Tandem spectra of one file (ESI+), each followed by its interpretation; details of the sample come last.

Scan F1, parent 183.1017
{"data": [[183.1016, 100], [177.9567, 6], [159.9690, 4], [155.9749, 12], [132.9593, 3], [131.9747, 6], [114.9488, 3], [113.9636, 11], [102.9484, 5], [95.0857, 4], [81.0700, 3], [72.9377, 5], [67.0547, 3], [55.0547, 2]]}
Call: Ion formula probably C10H15O3+. It comes off at 8.6 min.

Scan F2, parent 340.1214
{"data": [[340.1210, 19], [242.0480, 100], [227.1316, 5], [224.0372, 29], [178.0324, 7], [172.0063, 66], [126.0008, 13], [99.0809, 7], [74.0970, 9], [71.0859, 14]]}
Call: Ion formula probably C16H22NO5S+. (p = 0.66). It comes off at 8.7 min.
Peak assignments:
- 340.1210: C16H22NO5S+ precursor
- 242.0480: C10H12NO4S+ loss of C6H10O
- 178.0324: C9H8NOS+
- 172.0063: C6H6NO3S+
- 126.0008: C5H4NOS+
- 99.0809: C6H11O+
- 74.0970: C4H12N+
- 71.0859: C5H11+

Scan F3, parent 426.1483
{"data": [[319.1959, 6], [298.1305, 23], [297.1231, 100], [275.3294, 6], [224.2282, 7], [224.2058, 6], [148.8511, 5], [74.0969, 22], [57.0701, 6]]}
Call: Low-mass fragments fit 74.0969 C4H12N+, 57.0701 C4H9+. No confident formula. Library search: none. It comes off at 8.8 min.

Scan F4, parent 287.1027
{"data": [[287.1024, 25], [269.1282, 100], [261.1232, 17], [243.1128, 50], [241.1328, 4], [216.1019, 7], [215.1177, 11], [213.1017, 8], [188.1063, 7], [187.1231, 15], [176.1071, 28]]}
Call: Ion formula C15H15N2O4+; adduct and structure open. It comes off at 8.9 min.

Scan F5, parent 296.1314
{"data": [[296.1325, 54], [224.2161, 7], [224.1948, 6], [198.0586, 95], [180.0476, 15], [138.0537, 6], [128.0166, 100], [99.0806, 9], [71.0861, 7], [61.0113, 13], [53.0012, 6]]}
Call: Ion formula probably C15H22NO3S+. (p = 0.69). It comes off at 8.9 min.
Peak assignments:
- 296.1325: C15H22NO3S+ precursor
- 198.0586: C9H12NO2S+ loss of C6H10O
- 180.0476: C9H10NOS+
- 128.0166: C5H6NOS+
- 99.0806: C6H11O+
- 71.0861: C5H11+
- 61.0113: C2H5S+

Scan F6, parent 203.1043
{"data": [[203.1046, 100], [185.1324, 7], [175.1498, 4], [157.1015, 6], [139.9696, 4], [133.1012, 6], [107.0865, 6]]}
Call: Ion formula probably C11H16NaO2+. This scan alone may not settle the call. It comes off at 9.0 min.

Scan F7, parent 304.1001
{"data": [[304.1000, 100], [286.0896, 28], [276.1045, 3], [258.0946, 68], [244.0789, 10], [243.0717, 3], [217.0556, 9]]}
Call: Ion formula probably C16H18NO3S+. Another ion of the same compound would help confirm this. (p = 0.87). It comes off at 9.1 min.
Peak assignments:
- 304.1000: C16H18NO3S+ precursor
- 286.0896: C16H16NO2S+ loss of H2O
- 258.0946: C15H16NOS+ loss of CH2O2
- 244.0789: C14H14NOS+ loss of C2H4O2
- 217.0556: C12H11NOS+•

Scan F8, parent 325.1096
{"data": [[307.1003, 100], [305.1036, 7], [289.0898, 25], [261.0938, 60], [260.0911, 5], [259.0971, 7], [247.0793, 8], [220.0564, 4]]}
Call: Losses from the precursor: H2O to 307.1003, 2 H2O to 289.0898, CH2O2 + H2O to 261.0938. No confident formula. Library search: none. It comes off at 9.1 min.

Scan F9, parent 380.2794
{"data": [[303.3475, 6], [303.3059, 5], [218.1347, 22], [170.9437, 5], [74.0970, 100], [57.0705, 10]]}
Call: Likely formula C22H37NO4 ([M+H]+, ion C22H38NO4+). (p = 0.74). It comes off at 9.1 min.
Chance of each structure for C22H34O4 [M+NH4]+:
- 10% Diheptyl phthalate, CCCCCCCOC(=O)c1ccccc1C(=O)OCCCCCCC
- 3% CC(C)(C)OC(=O)c1ccc(CCCCCCCCCCC(=O)O)cc1
- 87% other
Peak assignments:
- 74.0970: C4H12N+
- 57.0705: C4H9+

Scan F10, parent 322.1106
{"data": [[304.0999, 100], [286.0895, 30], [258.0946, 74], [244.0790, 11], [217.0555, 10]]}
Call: Likely formula C16H19NO4S ([M+H]+, ion C16H20NO4S+). (p = 0.92). It comes off at 9.2 min.
Peak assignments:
- 286.0895: C16H16NO2S+ loss of 2 H2O
- 258.0946: C15H16NOS+ loss of CH2O2 + H2O
- 244.0790: C14H14NOS+ loss of C2H6O3

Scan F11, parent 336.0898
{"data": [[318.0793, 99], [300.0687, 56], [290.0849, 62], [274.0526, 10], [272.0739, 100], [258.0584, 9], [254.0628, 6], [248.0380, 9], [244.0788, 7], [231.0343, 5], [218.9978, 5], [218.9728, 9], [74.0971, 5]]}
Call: Likely formula C16H17NO5S ([M+H]+, ion C16H18NO5S+). (p = 0.71). It comes off at 9.2 min.
Peak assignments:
- 318.0793: C16H16NO4S+ loss of H2O
- 300.0687: C16H14NO3S+ loss of 2 H2O
- 290.0849: C15H16NO3S+ loss of CH2O2
- 272.0739: C15H14NO2S+ loss of CH2O2 + H2O
- 258.0584: C14H12NO2S+ loss of C2H6O3
- 248.0380: C12H10NO3S+ loss of C4H8O2
- 244.0788: C14H14NOS+ loss of C2H4O4
- 74.0971: C4H12N+

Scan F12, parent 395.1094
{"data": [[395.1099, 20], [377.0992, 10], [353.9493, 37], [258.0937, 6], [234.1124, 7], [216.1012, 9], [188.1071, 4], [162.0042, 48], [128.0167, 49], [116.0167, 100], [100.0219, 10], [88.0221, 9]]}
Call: Ion formula probably C18H23N2O4S2+. (p = 0.71). It comes off at 9.2 min.
Peak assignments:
- 395.1099: C18H23N2O4S2+ precursor
- 377.0992: C18H21N2O3S2+ loss of H2O
- 234.1124: C13H16NO3+
- 188.1071: C12H14NO+
- 162.0042: C5H8NOS2+
- 128.0167: C5H6NOS+
- 116.0167: C4H6NOS+
- 100.0219: C4H6NS+
- 88.0221: C3H6NS+

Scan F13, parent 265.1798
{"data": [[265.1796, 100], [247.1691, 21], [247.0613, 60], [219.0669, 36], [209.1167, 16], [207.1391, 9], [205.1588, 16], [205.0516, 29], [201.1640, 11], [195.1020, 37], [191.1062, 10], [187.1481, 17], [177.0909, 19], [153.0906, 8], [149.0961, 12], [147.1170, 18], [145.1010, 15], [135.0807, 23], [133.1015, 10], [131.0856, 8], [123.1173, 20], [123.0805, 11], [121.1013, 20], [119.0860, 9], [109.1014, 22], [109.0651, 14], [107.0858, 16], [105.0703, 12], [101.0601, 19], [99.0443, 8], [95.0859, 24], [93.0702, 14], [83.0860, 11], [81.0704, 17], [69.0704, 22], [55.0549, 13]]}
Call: Ion formula C16H25O3+; adduct and structure open. (p = 0.98). It comes off at 9.4 min.
Peak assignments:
- 265.1796: C16H25O3+ precursor
- 247.1691: C16H23O2+ loss of H2O
- 207.1391: C13H19O2+ loss of C3H6O
- 205.1588: C14H21O+ loss of C2H4O2
- 201.1640: C15H21+ loss of CH2O2 + H2O
- 195.1020: C11H15O3+ loss of C5H10
- 191.1062: C12H15O2+ loss of C4H10O
- 187.1481: C14H19+ loss of C2H6O3
- 177.0909: C11H13O2+ loss of C5H12O
- 153.0906: C9H13O2+
- 149.0961: C10H13O+
- 147.1170: C11H15+
- 145.1010: C11H13+
- 135.0807: C9H11O+
- 133.1015: C10H13+
- 131.0856: C10H11+
- 123.1173: C9H15+
- 123.0805: C8H11O+
- 121.1013: C9H13+
- 119.0860: C9H11+
- 109.1014: C8H13+
- 109.0651: C7H9O+
- 107.0858: C8H11+
- 105.0703: C8H9+
- 101.0601: C5H9O2+
- 99.0443: C5H7O2+
- 95.0859: C7H11+
- 93.0702: C7H9+
- 83.0860: C6H11+
- 81.0704: C6H9+
- 69.0704: C5H9+
- 55.0549: C4H7+

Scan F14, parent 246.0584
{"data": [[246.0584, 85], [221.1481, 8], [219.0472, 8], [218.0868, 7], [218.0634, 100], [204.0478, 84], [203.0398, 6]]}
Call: Likely formula C13H11NO2S ([M+H]+, ion C13H12NO2S+). (p = 0.74). It comes off at 9.5 min.
Chance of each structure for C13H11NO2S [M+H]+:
- 27% COc1ccc2c(c1)-c1nc(C=O)sc1CC2
- 4% 4-(5-acetyl-4-methyl-1,3-thiazol-2-yl)benzaldehyde, CC(=O)c1sc(-c2ccc(C=O)cc2)nc1C
- 4% 2-(4-hydroxyphenyl)-6,7-dihydro-4H-1,3-benzothiazol-5-one, O=C1CCc2sc(-c3ccc(O)cc3)nc2C1
- 65% other
Peak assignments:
- 246.0584: C13H12NO2S+ precursor
- 219.0472: C12H11O2S+ loss of HCN
- 218.0634: C12H12NOS+ loss of CO
- 204.0478: C11H10NOS+ loss of C2H2O

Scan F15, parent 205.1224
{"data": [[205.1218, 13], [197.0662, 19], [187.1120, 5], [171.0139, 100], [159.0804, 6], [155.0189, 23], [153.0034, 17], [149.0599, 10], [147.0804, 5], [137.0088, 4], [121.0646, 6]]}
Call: Ion formula C13H17O2+; adduct and structure open. Another ion of the same compound would help confirm this. Much of the strong signal is not assigned to this ion. It comes off at 9.8 min.

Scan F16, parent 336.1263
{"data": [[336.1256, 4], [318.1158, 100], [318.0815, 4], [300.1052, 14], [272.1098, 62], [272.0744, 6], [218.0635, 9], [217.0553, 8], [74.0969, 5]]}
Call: Losses from the precursor: H2O to 318.1158, 2 H2O to 300.1052, CH2O2 + H2O to 272.1098. Low-mass fragments fit 74.0969 C4H12N+. No confident formula. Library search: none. It comes off at 9.9 min.

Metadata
Sample origin: Stanieria cyanosphaera SAG 33.87
MS platform: Q Exactive HF
Extract: solid-phase extraction of supernatant
Material: culture supernatant (SPE)
Method: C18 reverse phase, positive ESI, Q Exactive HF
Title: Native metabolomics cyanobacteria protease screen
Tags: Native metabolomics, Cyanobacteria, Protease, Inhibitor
